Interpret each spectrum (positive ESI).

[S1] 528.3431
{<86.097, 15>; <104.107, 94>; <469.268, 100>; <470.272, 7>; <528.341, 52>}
Likely the lipid LPC O-18:2 (C26H52NO6P, [M+Na]+). Confidence 0.83.
Peaks: 528.341 = C26H52NNaO6P+ precursor | 469.268 = C23H43NaO6P+ (loss of C3H9N) | 104.107 = C5H14NO+ | 86.097 = C5H12N+

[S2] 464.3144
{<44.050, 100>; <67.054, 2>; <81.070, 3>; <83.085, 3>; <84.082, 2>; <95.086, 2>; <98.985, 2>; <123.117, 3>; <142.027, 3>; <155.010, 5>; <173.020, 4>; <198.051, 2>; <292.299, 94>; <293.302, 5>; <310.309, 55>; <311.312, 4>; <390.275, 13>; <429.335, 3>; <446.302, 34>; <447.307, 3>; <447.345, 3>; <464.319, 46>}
Likely the lipid LPE O-18:2 (C23H46NO6P, [M+H]+). Confidence 0.80.
Peaks: 446.302 = C23H45NO5P+ (loss of H2O) | 390.275 = C20H41NO4P+ (loss of C3H6O2) | 310.309 = C20H40NO+ | 292.299 = C20H38N+ | 173.020 = C3H10O6P+ | 155.010 = C3H8O5P+ | 44.050 = C2H6N+

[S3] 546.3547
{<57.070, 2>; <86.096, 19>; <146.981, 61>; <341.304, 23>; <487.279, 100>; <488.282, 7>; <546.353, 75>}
Likely the lipid LPC 18:0 (C26H54NO7P, [M+Na]+). Confidence 0.74.
Peaks: 546.353 = C26H54NNaO7P+ precursor | 487.279 = C23H45NaO7P+ (loss of C3H9N) | 341.304 = C21H41O3+ | 146.981 = C2H5NaO4P+ | 86.096 = C5H12N+

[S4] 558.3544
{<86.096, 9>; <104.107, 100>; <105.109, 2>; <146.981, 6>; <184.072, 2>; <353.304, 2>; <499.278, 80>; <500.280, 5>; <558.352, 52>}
Tentatively the lipid LPC 19:1 (C27H54NO7P, [M+Na]+). Confidence 0.50.
Peaks: 558.352 = C27H54NNaO7P+ precursor | 499.278 = C24H45NaO7P+ (loss of C3H9N) | 146.981 = C2H5NaO4P+ | 104.107 = C5H14NO+ | 86.096 = C5H12N+

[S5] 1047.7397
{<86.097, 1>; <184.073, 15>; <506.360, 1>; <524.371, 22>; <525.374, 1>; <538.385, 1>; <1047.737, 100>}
Best ion formula, uncertain: C52H109N2O14P2+.

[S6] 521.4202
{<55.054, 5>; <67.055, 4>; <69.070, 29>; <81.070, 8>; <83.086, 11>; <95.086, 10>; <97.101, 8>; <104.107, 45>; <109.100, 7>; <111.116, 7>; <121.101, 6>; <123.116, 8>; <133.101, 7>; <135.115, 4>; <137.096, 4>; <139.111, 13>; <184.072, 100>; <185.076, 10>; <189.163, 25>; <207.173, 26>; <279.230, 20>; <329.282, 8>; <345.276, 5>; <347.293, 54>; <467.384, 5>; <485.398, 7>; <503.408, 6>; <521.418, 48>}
Small ions: 133.101 C10H13+, 121.101 C9H13+, 111.116 C8H15+, 104.107 C5H14NO+, 97.101 C7H13+, 95.086 C7H11+, 83.086 C6H11+, 81.070 C6H9+, 69.070 C5H9+, 55.054 C4H7+. Commonly read as 104.107 (choline), though other structures fit.

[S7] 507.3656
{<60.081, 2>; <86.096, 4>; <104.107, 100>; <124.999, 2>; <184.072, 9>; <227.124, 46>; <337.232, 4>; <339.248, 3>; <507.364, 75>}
Small ions: 104.107 C5H14NO+. Commonly read as 104.107 (choline), though other structures fit. Formula candidates: C25H51N2O8+, score 0.09.

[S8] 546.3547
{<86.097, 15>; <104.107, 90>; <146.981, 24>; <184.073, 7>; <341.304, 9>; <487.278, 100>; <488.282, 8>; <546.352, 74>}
Ion C26H54NNaO7P+, likely [M+Na]+ of C26H54NO7P; structure open. Likely class: Glycerophospholipids. Confidence 0.97.
Peaks: 546.352 = C26H54NNaO7P+ precursor | 487.278 = C23H45NaO7P+ (loss of C3H9N) | 341.304 = C21H41O3+ | 146.981 = C2H5NaO4P+ | 104.107 = C5H14NO+ | 86.097 = C5H12N+

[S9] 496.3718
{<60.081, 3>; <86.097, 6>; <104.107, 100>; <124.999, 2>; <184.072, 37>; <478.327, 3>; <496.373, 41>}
Tentatively the lipid LPC O-17:0 (C25H54NO6P, [M+H]+). Another ion of the same compound would help confirm this. Confidence 0.60.
Peaks: 496.373 = C25H55NO6P+ precursor | 184.072 = C5H15NO4P+ | 104.107 = C5H14NO+ | 86.097 = C5H12N+

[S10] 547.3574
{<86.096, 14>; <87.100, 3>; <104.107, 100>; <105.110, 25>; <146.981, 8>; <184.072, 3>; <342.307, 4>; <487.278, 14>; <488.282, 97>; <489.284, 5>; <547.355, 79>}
Losses from the precursor: C3H9N to 488.282. Small ions: 104.107 C5H14NO+, 86.096 C5H12N+. Commonly read as 104.107 (choline), though other structures fit.

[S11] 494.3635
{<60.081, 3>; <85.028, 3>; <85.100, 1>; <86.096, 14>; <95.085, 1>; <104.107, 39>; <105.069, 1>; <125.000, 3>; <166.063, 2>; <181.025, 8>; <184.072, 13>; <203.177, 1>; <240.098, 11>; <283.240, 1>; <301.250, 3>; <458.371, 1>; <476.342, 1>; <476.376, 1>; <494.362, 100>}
Likely the lipid LPC O-17:1 (C25H52NO6P, [M+H]+). This scan alone may not settle the call. Confidence 0.85.
Peaks: 494.362 = C25H53NO6P+ precursor | 240.098 = C8H19NO5P+ | 184.072 = C5H15NO4P+ | 181.025 = C5H10O5P+ | 166.063 = C5H13NO3P+ | 125.000 = C2H6O4P+ | 104.107 = C5H14NO+ | 86.096 = C5H12N+ | 85.028 = C4H5O2+ | 60.081 = C3H10N+

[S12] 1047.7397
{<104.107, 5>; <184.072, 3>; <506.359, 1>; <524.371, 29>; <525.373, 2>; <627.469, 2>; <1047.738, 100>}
Ion formula C52H109N2O14P2+; adduct and structure open.

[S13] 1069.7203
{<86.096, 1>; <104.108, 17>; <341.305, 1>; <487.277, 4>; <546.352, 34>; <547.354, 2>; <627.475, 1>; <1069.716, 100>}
Ion formula C52H108N2NaO14P2+; adduct and structure open.

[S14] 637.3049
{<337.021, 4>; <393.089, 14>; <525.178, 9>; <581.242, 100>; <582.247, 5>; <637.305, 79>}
Losses from the precursor: C4H8 to 581.242. Formula candidates: C29H49O15+, score 0.43. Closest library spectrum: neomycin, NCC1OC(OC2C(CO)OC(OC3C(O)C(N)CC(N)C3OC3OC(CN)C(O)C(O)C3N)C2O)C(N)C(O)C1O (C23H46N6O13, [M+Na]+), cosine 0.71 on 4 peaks; too weak to name it.

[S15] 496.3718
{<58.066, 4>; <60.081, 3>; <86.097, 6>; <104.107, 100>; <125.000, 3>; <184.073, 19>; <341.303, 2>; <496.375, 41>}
Likely the lipid LPC O-17:0 (C25H54NO6P, [M+H]+). Confidence 0.80.
Peaks: 496.375 = C25H55NO6P+ precursor | 184.073 = C5H15NO4P+ | 104.107 = C5H14NO+ | 86.097 = C5H12N+ | 58.066 = C3H8N+

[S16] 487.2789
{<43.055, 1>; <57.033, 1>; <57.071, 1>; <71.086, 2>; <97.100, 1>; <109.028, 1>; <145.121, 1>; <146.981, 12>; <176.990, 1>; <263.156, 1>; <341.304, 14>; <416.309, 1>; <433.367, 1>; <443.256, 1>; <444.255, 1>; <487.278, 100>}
Ion C23H45NaO7P+, likely [M+Na]+ of C23H45O7P; structure open. Confidence 0.87.
Ranked candidates for C23H45O7P [M+Na]+: 0.19 CCCCCCCCCCCCCCCCCC(=O)OCC(O)COP1(=O)OCCO1 (in silico) | 0.81 other
Peaks: 487.278 = C23H45NaO7P+ precursor | 341.304 = C21H41O3+ | 176.990 = C3H7NaO5P+ | 146.981 = C2H5NaO4P+ | 145.121 = C8H17O2+ | 109.028 = C6H5O2+ | 71.086 = C5H11+ | 57.071 = C4H9+ | 57.033 = C3H5O+ | 43.055 = C3H7+

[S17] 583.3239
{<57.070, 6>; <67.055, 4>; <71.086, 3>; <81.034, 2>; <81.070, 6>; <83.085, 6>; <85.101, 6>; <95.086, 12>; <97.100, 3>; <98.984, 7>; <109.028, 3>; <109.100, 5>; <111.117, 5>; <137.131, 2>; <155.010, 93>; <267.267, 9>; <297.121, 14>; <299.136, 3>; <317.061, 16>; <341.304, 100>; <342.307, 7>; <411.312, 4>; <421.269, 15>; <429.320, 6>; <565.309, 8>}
Likely the lipid LPI 18:0 (C27H53O12P, [M+H-H2O]+). Confidence 0.81.
Peaks: 565.309 = C27H50O10P+ (loss of H2O) | 429.320 = C24H45O6+ | 421.269 = C21H42O6P+ | 411.312 = C24H43O5+ | 341.304 = C21H41O3+ | 267.267 = C18H35O+ | 155.010 = C3H8O5P+ | 111.117 = C8H15+ | 109.100 = C8H13+ | 98.984 = H4O4P+ | 95.086 = C7H11+ | 85.101 = C6H13+ | 83.085 = C6H11+ | 81.070 = C6H9+ | 67.055 = C5H7+ | 57.070 = C4H9+

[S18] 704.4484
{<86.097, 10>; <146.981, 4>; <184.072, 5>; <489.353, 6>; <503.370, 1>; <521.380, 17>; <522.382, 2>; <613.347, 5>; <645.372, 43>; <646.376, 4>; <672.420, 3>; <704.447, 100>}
Losses from the precursor: C3H9N to 645.372. Small ions: 86.097 C5H12N+.

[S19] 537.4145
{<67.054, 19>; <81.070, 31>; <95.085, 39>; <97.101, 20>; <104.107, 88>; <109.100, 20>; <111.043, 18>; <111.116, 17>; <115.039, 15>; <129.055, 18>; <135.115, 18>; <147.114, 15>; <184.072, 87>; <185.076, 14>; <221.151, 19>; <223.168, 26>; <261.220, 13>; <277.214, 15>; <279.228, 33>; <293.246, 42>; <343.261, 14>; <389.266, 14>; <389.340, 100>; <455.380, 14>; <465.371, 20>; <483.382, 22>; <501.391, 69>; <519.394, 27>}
Losses from the precursor: 2 H2O to 501.391, 3 H2O to 483.382. Small ions: 111.116 C8H15+, 104.107 C5H14NO+, 97.101 C7H13+, 81.070 C6H9+, 67.054 C5H7+. Commonly read as 104.107 (choline), though other structures fit.

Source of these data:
Source: Homo sapiens
MS platform: 6545 Q-TOF LC/MS
Dataset: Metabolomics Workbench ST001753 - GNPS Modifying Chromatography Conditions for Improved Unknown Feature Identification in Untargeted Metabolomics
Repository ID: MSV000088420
